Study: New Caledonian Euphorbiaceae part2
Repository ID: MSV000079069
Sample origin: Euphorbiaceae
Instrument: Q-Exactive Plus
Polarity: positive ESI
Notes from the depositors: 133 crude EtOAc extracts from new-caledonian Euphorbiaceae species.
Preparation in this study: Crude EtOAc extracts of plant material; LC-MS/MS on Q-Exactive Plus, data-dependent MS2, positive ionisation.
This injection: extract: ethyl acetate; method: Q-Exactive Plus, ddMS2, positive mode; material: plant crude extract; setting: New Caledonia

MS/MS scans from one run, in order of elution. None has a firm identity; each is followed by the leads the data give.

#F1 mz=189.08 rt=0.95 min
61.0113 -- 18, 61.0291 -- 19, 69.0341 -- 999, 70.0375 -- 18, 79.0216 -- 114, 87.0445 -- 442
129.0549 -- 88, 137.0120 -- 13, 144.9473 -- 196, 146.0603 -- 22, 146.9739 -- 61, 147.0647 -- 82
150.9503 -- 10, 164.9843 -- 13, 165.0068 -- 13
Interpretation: Fragments with one fitting formula: 69.0341 C4H5O+.

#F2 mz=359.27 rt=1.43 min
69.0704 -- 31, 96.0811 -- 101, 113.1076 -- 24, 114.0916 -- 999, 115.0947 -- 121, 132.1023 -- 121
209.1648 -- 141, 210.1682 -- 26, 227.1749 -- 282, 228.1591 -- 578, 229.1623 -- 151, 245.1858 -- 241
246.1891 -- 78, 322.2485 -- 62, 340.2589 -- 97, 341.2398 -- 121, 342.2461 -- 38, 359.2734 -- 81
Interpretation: Fragments with one fitting formula: 132.1023 C6H14NO2+, 114.0916 C6H12NO+, 96.0811 C6H10N+.

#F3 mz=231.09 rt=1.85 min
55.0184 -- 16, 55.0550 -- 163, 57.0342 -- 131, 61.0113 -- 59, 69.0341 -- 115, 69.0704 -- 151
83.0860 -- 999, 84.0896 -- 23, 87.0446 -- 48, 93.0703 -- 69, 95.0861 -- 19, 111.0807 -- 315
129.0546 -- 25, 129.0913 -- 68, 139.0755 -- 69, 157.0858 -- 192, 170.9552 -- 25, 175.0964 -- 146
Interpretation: Fragments with one fitting formula: 129.0913 C7H13O2+, 111.0807 C7H11O+, 93.0703 C7H9+, 83.0860 C6H11+, 69.0704 C5H9+, 69.0341 C4H5O+, 57.0342 C3H5O+, 55.0550 C4H7+.

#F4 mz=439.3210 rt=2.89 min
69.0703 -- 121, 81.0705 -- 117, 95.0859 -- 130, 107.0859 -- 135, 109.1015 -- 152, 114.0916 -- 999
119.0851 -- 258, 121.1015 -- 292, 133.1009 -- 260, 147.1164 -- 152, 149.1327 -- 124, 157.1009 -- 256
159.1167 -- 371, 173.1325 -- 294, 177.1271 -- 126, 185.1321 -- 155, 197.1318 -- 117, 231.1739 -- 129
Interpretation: Fragments with one fitting formula: 157.1009 C12H13+, 119.0851 C9H11+, 114.0916 C6H12NO+, 109.1015 C8H13+, 107.0859 C8H11+, 95.0859 C7H11+, 81.0705 C6H9+, 69.0703 C5H9+.

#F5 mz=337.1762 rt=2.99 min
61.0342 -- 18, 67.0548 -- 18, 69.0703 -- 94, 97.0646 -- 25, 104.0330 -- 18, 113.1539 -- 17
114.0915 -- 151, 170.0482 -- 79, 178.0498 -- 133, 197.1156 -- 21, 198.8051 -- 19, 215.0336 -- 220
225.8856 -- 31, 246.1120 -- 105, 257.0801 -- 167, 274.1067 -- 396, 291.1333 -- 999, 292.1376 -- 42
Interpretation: Fragments with one fitting formula: 69.0703 C5H9+.

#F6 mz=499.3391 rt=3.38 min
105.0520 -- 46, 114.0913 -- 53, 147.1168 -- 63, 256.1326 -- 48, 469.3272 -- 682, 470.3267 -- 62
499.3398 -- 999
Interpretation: Not annotated.

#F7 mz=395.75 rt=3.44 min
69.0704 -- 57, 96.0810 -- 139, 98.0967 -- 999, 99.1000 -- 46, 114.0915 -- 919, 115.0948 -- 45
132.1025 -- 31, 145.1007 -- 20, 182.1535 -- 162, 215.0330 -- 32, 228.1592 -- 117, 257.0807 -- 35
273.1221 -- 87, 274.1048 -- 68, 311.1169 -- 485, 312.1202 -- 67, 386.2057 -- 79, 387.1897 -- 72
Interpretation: Fragments with one fitting formula: 98.0967 C6H12N+, 96.0810 C6H10N+, 69.0704 C5H9+.

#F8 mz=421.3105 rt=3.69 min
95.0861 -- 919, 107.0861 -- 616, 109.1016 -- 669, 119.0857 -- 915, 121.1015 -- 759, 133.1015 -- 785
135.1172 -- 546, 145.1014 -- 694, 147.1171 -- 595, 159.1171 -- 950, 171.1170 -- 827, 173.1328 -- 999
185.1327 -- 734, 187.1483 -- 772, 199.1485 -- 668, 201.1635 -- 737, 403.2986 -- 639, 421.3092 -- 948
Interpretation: Fragments with one fitting formula: 171.1170 C13H15+, 119.0857 C9H11+, 109.1016 C8H13+, 107.0861 C8H11+, 95.0861 C7H11+.

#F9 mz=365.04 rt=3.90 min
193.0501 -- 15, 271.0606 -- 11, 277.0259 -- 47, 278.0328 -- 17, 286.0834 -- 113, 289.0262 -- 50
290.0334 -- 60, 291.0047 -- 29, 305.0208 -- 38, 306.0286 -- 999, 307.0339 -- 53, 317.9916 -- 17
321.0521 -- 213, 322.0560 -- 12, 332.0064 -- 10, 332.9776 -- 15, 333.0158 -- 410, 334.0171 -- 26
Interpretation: No annotation.

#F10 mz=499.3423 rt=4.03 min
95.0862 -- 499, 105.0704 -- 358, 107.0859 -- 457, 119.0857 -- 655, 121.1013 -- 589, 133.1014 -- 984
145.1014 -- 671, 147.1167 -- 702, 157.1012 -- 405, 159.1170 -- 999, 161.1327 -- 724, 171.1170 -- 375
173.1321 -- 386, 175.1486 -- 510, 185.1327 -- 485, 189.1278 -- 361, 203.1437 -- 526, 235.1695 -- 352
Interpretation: Fragments with one fitting formula: 171.1170 C13H15+, 157.1012 C12H13+, 119.0857 C9H11+, 107.0859 C8H11+, 105.0704 C8H9+, 95.0862 C7H11+.

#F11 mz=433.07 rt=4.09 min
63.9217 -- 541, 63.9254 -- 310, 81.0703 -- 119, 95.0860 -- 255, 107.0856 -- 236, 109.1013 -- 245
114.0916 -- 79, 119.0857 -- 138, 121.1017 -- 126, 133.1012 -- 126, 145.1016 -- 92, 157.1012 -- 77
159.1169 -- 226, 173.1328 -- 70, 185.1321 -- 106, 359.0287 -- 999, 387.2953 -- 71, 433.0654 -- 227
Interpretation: Fragments with one fitting formula: 157.1012 C12H13+, 119.0857 C9H11+, 114.0916 C6H12NO+, 109.1013 C8H13+, 107.0856 C8H11+, 95.0860 C7H11+, 81.0703 C6H9+.

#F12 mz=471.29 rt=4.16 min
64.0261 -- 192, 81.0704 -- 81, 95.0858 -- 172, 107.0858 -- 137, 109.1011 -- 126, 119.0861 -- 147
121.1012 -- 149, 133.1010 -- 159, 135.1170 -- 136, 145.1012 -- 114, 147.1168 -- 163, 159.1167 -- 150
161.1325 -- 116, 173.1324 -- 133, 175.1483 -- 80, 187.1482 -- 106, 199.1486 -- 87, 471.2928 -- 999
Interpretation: Fragments with one fitting formula: 119.0861 C9H11+, 109.1011 C8H13+, 107.0858 C8H11+, 95.0858 C7H11+, 81.0704 C6H9+.

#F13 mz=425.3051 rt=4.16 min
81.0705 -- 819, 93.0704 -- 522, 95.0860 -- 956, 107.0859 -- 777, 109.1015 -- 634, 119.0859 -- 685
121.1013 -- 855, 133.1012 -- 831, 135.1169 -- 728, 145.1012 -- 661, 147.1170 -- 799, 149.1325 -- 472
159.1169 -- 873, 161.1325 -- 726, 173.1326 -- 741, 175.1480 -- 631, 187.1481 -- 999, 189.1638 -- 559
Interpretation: Fragments with one fitting formula: 119.0859 C9H11+, 109.1015 C8H13+, 107.0859 C8H11+, 95.0860 C7H11+, 93.0704 C7H9+, 81.0705 C6H9+.

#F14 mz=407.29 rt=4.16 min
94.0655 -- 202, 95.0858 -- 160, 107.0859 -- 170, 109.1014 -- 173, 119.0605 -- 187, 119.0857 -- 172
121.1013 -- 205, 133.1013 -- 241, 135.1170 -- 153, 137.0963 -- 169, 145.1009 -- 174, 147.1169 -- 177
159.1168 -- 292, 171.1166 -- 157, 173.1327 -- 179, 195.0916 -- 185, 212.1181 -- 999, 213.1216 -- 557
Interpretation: Fragments with one fitting formula: 171.1166 C13H15+, 137.0963 C9H13O+, 119.0857 C9H11+, 119.0605 C7H7N2+, 109.1014 C8H13+, 107.0859 C8H11+, 95.0858 C7H11+, 94.0655 C6H8N+.

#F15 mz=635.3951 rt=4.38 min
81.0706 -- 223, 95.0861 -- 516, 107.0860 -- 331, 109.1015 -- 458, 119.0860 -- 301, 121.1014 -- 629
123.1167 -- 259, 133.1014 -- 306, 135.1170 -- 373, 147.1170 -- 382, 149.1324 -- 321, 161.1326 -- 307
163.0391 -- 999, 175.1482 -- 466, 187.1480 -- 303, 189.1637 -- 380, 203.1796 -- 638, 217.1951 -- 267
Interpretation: Fragments with one fitting formula: 119.0860 C9H11+, 109.1015 C8H13+, 107.0860 C8H11+, 95.0861 C7H11+, 81.0706 C6H9+.
